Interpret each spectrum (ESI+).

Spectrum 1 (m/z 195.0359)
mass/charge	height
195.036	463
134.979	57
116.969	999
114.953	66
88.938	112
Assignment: Likely inorganic or metal-containing ion. RT = 169 s

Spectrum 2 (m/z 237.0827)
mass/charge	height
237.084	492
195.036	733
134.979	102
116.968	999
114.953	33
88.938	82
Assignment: Reads as calcium adduct ion (CaC8H21O3S+). RT = 170 s

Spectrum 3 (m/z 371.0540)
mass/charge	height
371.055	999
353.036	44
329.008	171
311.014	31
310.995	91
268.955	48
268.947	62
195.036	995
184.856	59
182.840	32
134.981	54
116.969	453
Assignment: Likely metal adduct ion. RT = 172 s

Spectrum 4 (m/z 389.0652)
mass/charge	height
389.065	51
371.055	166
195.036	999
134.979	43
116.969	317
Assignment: Possibly a dimer of the ion at 195.036. Mass differences fit H2O to 371.055. RT = 190 s

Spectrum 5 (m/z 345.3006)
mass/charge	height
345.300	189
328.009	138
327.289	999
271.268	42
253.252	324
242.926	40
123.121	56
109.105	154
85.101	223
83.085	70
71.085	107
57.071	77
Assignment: A weak lead: MG 17:0, C20H40O4, [M+H]+. RT = 197 s.
Peak assignments: 345.300: precursor | 327.289: C20H39O3+ loss of H2O | 253.252: C17H33O+ loss of C3H8O3 | 85.101: C6H13+ | 83.085: C6H11+ | 71.085: C5H11+ | 57.071: C4H9+

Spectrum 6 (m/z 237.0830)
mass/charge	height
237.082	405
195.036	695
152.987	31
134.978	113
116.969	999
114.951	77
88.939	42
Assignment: Reads as calcium adduct ion (CaC8H21O3S+). RT = 205 s

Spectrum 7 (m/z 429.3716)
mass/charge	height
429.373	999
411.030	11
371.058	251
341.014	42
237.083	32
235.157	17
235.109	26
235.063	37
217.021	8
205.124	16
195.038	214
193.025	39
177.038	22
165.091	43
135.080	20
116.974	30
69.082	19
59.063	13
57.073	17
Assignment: Tentative composition C29H49O2+. A better scan would help confirm this. RT = 265 s

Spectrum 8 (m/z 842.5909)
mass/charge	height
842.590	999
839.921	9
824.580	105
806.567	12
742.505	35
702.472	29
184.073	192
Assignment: Tentative composition C46H85NO10P+. RT = 284 s.
Peak assignments: 842.590: precursor | 824.580: C46H83NO9P+ loss of H2O | 806.567: C46H81NO8P+ loss of 2 H2O | 742.505: C40H73NO9P+ loss of C6H12O | 702.472: C37H69NO9P+ loss of C9H16O | 184.073: C5H15NO4P+

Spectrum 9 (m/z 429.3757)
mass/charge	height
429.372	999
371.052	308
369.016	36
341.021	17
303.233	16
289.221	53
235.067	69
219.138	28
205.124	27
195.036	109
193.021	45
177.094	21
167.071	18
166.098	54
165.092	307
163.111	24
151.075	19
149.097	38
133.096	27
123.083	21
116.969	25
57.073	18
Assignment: Low-mass fragments fit 167.071 C9H11O3+, 149.097 C10H13O+. RT = 293 s

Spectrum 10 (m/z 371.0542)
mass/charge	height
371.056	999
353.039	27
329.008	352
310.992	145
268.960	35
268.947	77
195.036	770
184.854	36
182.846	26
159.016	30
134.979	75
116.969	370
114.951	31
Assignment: Likely metal adduct ion. RT = 303 s

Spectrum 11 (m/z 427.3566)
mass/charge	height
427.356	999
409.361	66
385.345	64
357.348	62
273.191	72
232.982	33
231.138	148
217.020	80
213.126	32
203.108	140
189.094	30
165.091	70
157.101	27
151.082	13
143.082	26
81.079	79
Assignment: Tentative composition C29H47O2+. A better scan would help confirm this. RT = 305 s

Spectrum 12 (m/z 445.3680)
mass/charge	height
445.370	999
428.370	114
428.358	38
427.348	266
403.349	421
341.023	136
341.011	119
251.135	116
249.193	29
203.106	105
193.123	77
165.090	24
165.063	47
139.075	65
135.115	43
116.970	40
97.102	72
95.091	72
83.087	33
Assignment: Ion formula C29H49O3+; adduct and structure open. A better scan would help confirm this. RT = 317 s

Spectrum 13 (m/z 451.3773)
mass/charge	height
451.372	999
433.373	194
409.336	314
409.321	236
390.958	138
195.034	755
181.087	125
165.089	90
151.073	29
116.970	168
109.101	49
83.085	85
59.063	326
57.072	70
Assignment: Low-mass fragments fit 109.101 C8H13+, 83.085 C6H11+. RT = 320 s

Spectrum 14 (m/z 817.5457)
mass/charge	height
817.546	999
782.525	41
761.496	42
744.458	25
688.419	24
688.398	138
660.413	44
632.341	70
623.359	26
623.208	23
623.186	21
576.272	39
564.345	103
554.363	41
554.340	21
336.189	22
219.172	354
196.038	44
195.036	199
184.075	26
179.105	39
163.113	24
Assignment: Tentative composition C48H73N4O7+. Class: Benzene and substituted derivatives. A better scan would help confirm this. RT = 321 s.
Peak assignments: 817.546: precursor | 761.496: C45H67N3O7+• | 744.458: C44H62N3O7+ loss of C4H11N | 688.419: C42H58NO7+ loss of C6H15N3 | 688.398: C40H54N3O7+ loss of C8H19N | 660.413: C40H56N2O6+• | 576.272: C32H38N3O7+ | 564.345: C33H46N3O5+ | 554.363: C37H48NO3+ | 554.340: C35H44N3O3+ | 219.172: C13H21N3+• | 184.075: C12H10NO+ | 179.105: C9H13N3O+• | 163.113: C11H15O+

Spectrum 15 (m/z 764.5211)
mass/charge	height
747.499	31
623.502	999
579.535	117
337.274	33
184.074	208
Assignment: Tentative composition C43H75NO8P+. A better scan would help confirm this. RT = 363 s

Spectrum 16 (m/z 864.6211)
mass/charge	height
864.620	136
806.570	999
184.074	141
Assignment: Tentative composition C46H88NO13+. The selected precursor is its M+2 isotope peak. RT = 366 s

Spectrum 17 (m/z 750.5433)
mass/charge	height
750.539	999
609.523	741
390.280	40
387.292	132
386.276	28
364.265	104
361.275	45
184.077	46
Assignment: Mass differences fit C2H8NO4P to 609.523. Tentative formulas, best first: C43H77NO7P+ (82% of fragment height). Top candidate: [M+H]+ of C43H76NO7P. Assuming C43H77NO7P+: assigned ions: 390.280 C27H36NO+, 387.292 C25H39O3+, 364.265 C25H34NO+, 361.275 C23H37O3+, 184.077 C12H10NO+. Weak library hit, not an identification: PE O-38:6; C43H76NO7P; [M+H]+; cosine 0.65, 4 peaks. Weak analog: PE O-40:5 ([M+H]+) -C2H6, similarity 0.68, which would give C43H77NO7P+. RT = 400 s

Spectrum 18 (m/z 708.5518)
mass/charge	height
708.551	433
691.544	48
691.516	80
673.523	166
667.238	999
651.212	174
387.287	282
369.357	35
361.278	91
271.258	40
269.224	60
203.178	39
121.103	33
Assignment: Tentative composition C45H74NO5+. RT = 436 s

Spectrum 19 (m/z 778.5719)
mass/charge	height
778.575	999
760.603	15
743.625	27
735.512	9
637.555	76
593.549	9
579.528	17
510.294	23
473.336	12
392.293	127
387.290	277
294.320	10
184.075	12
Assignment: A weak lead: PE O-40:6, C45H80NO7P, [M+H]+. RT = 453 s.
Peak assignments: 778.575: precursor | 392.293: C20H43NO4P+ | 387.290: C25H39O3+

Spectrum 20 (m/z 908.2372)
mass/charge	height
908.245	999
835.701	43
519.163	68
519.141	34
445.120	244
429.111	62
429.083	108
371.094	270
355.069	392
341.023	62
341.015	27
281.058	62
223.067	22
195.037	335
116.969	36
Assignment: Likely siloxane background ion. RT = 457 s

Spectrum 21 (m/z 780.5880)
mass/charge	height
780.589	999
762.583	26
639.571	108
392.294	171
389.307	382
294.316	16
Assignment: A weak lead: PE O-40:5, C45H82NO7P, [M+H]+. RT = 461 s.
Peak assignments: 780.589: precursor | 762.583: C45H81NO6P+ loss of H2O | 639.571: C43H75O3+ loss of C2H8NO4P | 389.307: C25H41O3+ | 294.316: C20H40N+

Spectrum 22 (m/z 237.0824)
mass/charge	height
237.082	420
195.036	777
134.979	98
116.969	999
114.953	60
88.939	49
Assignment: Reads as calcium adduct ion (CaC8H21O3S+). RT = 468 s

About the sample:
Sample origin: Rattus norvegicus
Study design: Plasma from obese breast cancer survivors in a clinical weight loss study (low carbohydrate or low fat diet) was profiled by LC-MS, alongside rat plasma and mammary fat pad tissue from a parallel weight loss model.
Material: plasma
Method: QTOF positive mode
Project: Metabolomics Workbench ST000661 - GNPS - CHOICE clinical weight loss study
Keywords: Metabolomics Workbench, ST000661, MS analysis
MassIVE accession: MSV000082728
